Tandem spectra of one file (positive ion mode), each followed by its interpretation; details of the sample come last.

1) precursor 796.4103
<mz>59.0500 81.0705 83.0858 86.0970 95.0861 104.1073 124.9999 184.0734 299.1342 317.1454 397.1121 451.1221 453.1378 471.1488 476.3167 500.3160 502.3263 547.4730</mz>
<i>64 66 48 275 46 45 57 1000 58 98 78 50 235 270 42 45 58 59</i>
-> Small ions: 86.0970 C5H12N+, 81.0705 C6H9+. Retention 66.9 min.

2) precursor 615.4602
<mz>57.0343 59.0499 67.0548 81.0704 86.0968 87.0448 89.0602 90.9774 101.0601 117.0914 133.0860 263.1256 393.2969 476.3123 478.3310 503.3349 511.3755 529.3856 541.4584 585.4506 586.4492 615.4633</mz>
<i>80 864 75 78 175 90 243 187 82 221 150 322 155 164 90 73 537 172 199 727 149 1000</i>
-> Precursor loses CH2O to 585.4506. Small ions: 133.0860 C6H13O3+, 117.0914 C6H13O2+, 101.0601 C5H9O2+, 89.0602 C4H9O2+, 87.0448 C4H7O2+, 86.0968 C5H12N+, 81.0704 C6H9+, 67.0548 C5H7+. Retention 64.9 min.

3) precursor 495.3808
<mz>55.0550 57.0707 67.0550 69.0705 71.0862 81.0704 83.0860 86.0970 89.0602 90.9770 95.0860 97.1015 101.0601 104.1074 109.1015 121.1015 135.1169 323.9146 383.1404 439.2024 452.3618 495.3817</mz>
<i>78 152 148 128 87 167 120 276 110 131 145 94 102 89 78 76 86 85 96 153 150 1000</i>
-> Small ions: 135.1169 C10H15+, 121.1015 C9H13+, 109.1015 C8H13+, 104.1074 C5H14NO+, 101.0601 C5H9O2+, 97.1015 C7H13+, 95.0860 C7H11+, 89.0602 C4H9O2+, 86.0970 C5H12N+, 83.0860 C6H11+, 81.0704 C6H9+, 71.0862 C5H11+, 69.0705 C5H9+. Retention 66.7 min.

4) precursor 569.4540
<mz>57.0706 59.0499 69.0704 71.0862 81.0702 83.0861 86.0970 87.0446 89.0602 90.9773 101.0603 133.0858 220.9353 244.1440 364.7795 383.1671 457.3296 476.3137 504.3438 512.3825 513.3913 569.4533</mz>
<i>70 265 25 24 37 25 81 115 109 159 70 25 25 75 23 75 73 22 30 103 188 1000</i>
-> Small ions: 101.0603 C5H9O2+, 89.0602 C4H9O2+, 87.0446 C4H7O2+, 86.0970 C5H12N+, 83.0861 C6H11+, 81.0702 C6H9+, 71.0862 C5H11+, 69.0704 C5H9+. Retention 66.3 min.

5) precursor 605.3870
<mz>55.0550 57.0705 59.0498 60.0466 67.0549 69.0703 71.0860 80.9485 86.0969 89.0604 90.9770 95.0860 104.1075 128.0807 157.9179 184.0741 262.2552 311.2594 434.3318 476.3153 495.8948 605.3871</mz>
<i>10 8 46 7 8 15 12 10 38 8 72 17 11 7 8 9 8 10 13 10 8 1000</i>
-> Small ions: 104.1075 C5H14NO+, 95.0860 C7H11+, 89.0604 C4H9O2+, 86.0969 C5H12N+, 71.0860 C5H11+, 69.0703 C5H9+, 67.0549 C5H7+, 59.0498 C3H7O+, 57.0705 C4H9+. Retention 66.3 min.

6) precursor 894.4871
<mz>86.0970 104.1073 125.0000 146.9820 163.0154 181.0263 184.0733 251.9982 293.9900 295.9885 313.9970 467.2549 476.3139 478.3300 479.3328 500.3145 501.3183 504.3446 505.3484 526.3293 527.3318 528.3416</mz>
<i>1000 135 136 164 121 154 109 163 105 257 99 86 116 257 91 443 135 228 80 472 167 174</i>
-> Small ions: 104.1073 C5H14NO+, 86.0970 C5H12N+. Retention 65.5 min.

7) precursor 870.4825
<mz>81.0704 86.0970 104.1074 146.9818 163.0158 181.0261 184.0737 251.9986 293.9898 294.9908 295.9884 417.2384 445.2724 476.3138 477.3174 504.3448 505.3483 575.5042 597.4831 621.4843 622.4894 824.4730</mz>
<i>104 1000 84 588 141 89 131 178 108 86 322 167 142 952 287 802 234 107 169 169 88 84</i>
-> Small ions: 104.1074 C5H14NO+, 86.0970 C5H12N+, 81.0704 C6H9+. Retention 66.1 min.

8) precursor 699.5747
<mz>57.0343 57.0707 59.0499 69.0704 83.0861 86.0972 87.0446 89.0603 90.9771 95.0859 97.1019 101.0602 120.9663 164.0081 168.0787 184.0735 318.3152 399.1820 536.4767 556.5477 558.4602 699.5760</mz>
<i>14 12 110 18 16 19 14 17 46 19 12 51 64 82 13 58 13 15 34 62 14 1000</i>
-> Small ions: 101.0602 C5H9O2+, 97.1019 C7H13+, 95.0859 C7H11+, 89.0603 C4H9O2+, 87.0446 C4H7O2+, 83.0861 C6H11+, 69.0704 C5H9+. Retention 65.8 min.

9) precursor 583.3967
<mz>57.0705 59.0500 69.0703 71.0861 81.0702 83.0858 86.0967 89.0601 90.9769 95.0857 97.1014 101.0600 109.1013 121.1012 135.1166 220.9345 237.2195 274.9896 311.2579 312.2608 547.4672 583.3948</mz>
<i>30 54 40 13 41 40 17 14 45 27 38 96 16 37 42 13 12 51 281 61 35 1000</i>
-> Small ions: 121.1012 C9H13+, 109.1013 C8H13+, 101.0600 C5H9O2+, 97.1014 C7H13+, 95.0857 C7H11+, 86.0967 C5H12N+, 83.0858 C6H11+, 81.0702 C6H9+, 69.0703 C5H9+, 57.0705 C4H9+. Retention 66.9 min.

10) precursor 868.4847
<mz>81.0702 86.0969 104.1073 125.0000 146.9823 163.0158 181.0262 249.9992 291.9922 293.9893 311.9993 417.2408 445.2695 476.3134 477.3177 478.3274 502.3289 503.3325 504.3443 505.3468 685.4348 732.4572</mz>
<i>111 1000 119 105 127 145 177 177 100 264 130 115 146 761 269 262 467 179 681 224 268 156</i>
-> Small ions: 104.1073 C5H14NO+, 86.0969 C5H12N+, 81.0702 C6H9+. Retention 66.5 min.

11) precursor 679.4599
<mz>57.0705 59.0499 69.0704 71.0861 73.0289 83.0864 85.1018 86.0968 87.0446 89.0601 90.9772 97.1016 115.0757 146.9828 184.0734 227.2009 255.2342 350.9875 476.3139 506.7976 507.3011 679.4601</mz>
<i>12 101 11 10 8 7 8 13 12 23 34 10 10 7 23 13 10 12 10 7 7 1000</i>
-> Small ions: 115.0757 C6H11O2+, 97.1016 C7H13+, 89.0601 C4H9O2+, 87.0446 C4H7O2+, 86.0968 C5H12N+, 85.1018 C6H13+, 73.0289 C3H5O2+, 71.0861 C5H11+, 69.0704 C5H9+, 57.0705 C4H9+. Retention 65.8 min.

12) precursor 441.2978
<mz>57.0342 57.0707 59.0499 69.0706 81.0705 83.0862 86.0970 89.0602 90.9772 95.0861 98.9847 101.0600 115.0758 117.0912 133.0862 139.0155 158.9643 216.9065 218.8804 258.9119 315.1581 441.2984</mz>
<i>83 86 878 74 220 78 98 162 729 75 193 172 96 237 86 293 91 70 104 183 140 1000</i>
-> Small ions: 133.0862 C6H13O3+, 117.0912 C6H13O2+, 115.0758 C6H11O2+, 101.0600 C5H9O2+, 95.0861 C7H11+, 89.0602 C4H9O2+, 86.0970 C5H12N+, 83.0862 C6H11+, 81.0705 C6H9+, 69.0706 C5H9+. Retention 66.0 min.

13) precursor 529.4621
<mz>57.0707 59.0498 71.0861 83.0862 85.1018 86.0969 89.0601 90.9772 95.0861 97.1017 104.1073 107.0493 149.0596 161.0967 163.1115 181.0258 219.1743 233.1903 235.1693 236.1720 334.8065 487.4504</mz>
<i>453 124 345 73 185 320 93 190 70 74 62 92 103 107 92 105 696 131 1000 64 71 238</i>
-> Small ions: 107.0493 C7H7O+, 104.1073 C5H14NO+, 97.1017 C7H13+, 95.0861 C7H11+, 89.0601 C4H9O2+, 86.0969 C5H12N+, 85.1018 C6H13+, 83.0862 C6H11+, 71.0861 C5H11+. Retention 66.8 min.

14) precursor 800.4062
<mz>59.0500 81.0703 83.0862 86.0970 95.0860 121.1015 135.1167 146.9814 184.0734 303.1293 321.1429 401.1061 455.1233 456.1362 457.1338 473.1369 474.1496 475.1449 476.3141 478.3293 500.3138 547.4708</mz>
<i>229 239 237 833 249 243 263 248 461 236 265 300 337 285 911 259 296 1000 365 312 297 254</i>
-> Small ions: 121.1015 C9H13+, 95.0860 C7H11+, 86.0970 C5H12N+, 83.0862 C6H11+, 81.0703 C6H9+. Retention 65.1 min.

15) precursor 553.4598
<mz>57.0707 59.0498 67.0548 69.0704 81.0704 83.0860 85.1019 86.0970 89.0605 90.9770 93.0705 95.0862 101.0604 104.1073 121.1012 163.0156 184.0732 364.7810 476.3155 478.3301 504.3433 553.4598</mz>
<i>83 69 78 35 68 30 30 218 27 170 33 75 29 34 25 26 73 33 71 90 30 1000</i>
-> Small ions: 121.1012 C9H13+, 104.1073 C5H14NO+, 101.0604 C5H9O2+, 95.0862 C7H11+, 93.0705 C7H9+, 86.0970 C5H12N+, 85.1019 C6H13+, 83.0860 C6H11+, 81.0704 C6H9+, 69.0704 C5H9+, 67.0548 C5H7+. Retention 66.8 min.

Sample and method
Organism or sample type: Bathymodiolus brooksi
Mass spectrometer: Q Exactive
Preparation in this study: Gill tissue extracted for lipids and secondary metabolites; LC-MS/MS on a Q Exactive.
Material: gill tissue
Data set: Bathymodiolus comp
Repository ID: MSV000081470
